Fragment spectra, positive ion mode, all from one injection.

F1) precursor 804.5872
strong (>30%): 184.0724 745.5130 [C42H75NaO7P+]
medium (5-30%): 146.9819 [C2H5NaO4P+] 599.5385 621.5206 746.5169 747.5121 804.5871 [precursor]
Annotation: Ion formula probably C45H84NNaO7P+. Class: Glycerophospholipids. Elutes at 10.1 min.

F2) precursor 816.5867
strong (>30%): 184.0727 757.5135 [C43H75NaO7P+] 758.5165 816.5881 [precursor]
medium (5-30%): 86.0972 [C5H12N+] 146.9814 [C2H5NaO4P+] 611.5393 612.5449 633.5212 634.5264 759.5209
weak (<5%): 185.0763
Annotation: Ion formula probably C46H84NNaO7P+. Elutes at 10.1 min.

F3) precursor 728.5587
strong (>30%): 184.0724
medium (5-30%): 325.2729 [C20H37O3+] 337.2742 [C21H37O3+] 339.2900 [C21H39O3+] 365.3047 [C23H41O3+] 366.3062 367.3199 [C23H43O3+] 587.5418 [C39H71O3+] 669.4819 [C38H70O7P+] 728.5580 [precursor]
weak (<5%): 326.2759 338.2780 351.2887 [C22H39O3+] 364.2596
Annotation: Ion formula probably C41H79NO7P+. Elutes at 10.2 min.

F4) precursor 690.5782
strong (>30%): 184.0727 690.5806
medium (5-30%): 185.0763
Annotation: Ion formula probably C39H81NO6P+. Class: Glycerophospholipids. Elutes at 10.3 min.

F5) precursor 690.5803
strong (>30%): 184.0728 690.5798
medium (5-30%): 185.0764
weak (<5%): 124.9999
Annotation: Ion formula probably C39H81NO6P+. Class: Glycerophospholipids. Elutes at 10.3 min.

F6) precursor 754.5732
strong (>30%): 184.0726 363.2893 [C23H39O3+] 391.3203 [C25H43O3+]
medium (5-30%): 185.0752 307.2997 [C21H39O+] 361.2724 [C23H37O3+] 364.2917 365.3037 [C23H41O3+] 367.3211 [C23H43O3+] 392.2943 [C27H38NO+] 613.5537 [C41H73O3+] 614.5593
weak (<5%): 294.3132 [C20H40N+] 366.3058
Annotation: Ion formula probably C43H81NO7P+. Elutes at 10.4 min.

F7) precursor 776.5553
strong (>30%): 184.0727
medium (5-30%): 164.0073 185.0759 365.3048 [C23H41O3+] 391.3205 [C25H43O3+] 392.3224 639.5710 [C43H75O3+] 733.5140 [C43H74O7P+] 734.5196 776.5544
weak (<5%): 186.0765 390.2815 613.5458 635.5401
Annotation: Ion formula probably C45H79NO7P+. This scan alone may not settle the call. Elutes at 10.5 min.

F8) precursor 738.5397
strong (>30%): 184.0722
medium (5-30%): 120.9653 164.0076 [C2H8NNaO4P+] 185.0751 365.3047 [C23H41O3+] 575.5396 695.4945 [C38H73NaO7P+] 696.5051 738.5410 [precursor]
weak (<5%): 95.0853 [C7H11+] 145.9980 [C2H6NNaO3P+] 265.2530 [C18H33O+] 293.2813 681.4891
Annotation: Ion formula probably C40H78NNaO7P+. This ion alone may not settle the call. Elutes at 10.6 min.

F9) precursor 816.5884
strong (>30%): 184.0728 757.5167 [C45H74O7P+] 758.5203 814.5346 815.0385 816.5885 [precursor]
medium (5-30%): 146.9789 185.0760 611.5361 [C41H71O3+] 612.5406 633.5189 634.5287 759.5202
weak (<5%): 86.0980
Annotation: Ion formula probably C48H83NO7P+. This spectrum alone may not be enough to confirm it. Elutes at 10.6 min.

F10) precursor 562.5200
strong (>30%): 206.1891 [C14H24N+] 234.2213 [C16H28N+]
medium (5-30%): 207.1940 235.2243 544.5076 [C36H66NO2+] 545.5170 559.5187 560.5113
weak (<5%): 83.0918 108.0818 194.1900 309.0813
Annotation: A weak lead: Cer 36:3;O2, C36H67NO3, [M+H]+. Elutes at 11.4 min.

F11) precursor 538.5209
strong (>30%): 208.2045 [C14H26N+]
medium (5-30%): 196.2052 [C13H26N+] 209.2084 226.2167 [C14H28NO+] 236.2368 [C16H30N+] 237.2387 520.5071 [C34H66NO2+]
weak (<5%): 227.2190 254.2513
Annotation: A weak lead: Cer 34:1;O2, C34H67NO3, [M+H]+. Elutes at 11.4 min.

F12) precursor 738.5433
strong (>30%): 164.0073 [C2H8NNaO4P+] 599.5035 600.5059 695.4993 [C38H73NaO7P+] 738.5372 [precursor]
medium (5-30%): 120.9650 121.1019 [C9H13+] 184.0747 263.2401 293.2813 337.2720 365.3048 [C23H41O3+] 575.5385 696.5032
Annotation: C40H78NNaO7P+; most likely C40H78NO7P as [M+Na]+. No structure assigned. Elutes at 11.4 min.

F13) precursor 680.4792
strong (>30%): 495.2657 [C30H40O4P+] 551.3284 [C34H48O4P+] 552.3315 607.3898 [C38H56O4P+] 608.3932 663.4534 [C42H64O4P+] 664.4549
medium (5-30%): 439.2014 [C26H32O4P+] 496.2699 497.2761 553.3341 609.3926 665.4514
weak (<5%): 440.2089
Annotation: Likely Tris(2,4-di-tert-butylphenyl)phosphate, CC(C)(C)c1ccc(OP(=O)(Oc2ccc(C(C)(C)C)cc2C(C)(C)C)Oc2ccc(C(C)(C)C)cc2C(C)(C)C)c(C(C)(C)C)c1 (C42H63O4P, [M+NH4]+). Elutes at 11.8 min.
Chance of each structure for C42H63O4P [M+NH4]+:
Tris(2,4-di-tert-butylphenyl)phosphate, CC(C)(C)c1ccc(OP(=O)(Oc2ccc(C(C)(C)C)cc2C(C)(C)C)Oc2ccc(C(C)(C)C)cc2C(C)(C)C)c(C(C)(C)C)c1 80%
not listed 20%

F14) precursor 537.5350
strong (>30%): 282.2785 [C18H36NO+]
medium (5-30%): 281.2937 [C18H37N2+] 283.2820 299.3051 [C18H39N2O+]
weak (<5%): 300.3094 537.5361 [precursor]
Annotation: [M+H]+ of C34H68N2O2; a weak lead is N-[2-(hexadecanoylamino)ethyl]hexadecanamide, CCCCCCCCCCCCCCCC(=O)NCCNC(=O)CCCCCCCCCCCCCCC or something close to it. Elutes at 12.0 min.
Chance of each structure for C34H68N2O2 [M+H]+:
N-[2-(hexadecanoylamino)ethyl]hexadecanamide, CCCCCCCCCCCCCCCC(=O)NCCNC(=O)CCCCCCCCCCCCCCC 68%
not listed 32%

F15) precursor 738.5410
strong (>30%): 164.0069 [C2H8NNaO4P+] 184.0722 365.3047 [C23H41O3+] 599.5031 600.5068 695.4990 [C38H73NaO7P+] 696.5008 738.5395 [precursor]
medium (5-30%): 120.9654 279.2666 307.2980 353.3036 575.5405 [C38H71O3+] 597.5218 [C38H70NaO3+]
Annotation: Ion formula probably C40H78NNaO7P+. Class: Glycerophospholipids. Elutes at 13.1 min.

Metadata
Source given for the study: food metagenome
MS platform: maXis
Method: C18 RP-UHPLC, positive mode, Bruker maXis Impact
Food type: Worm
Extract: ethanol
Setting: food
Material: small meal worm
Title: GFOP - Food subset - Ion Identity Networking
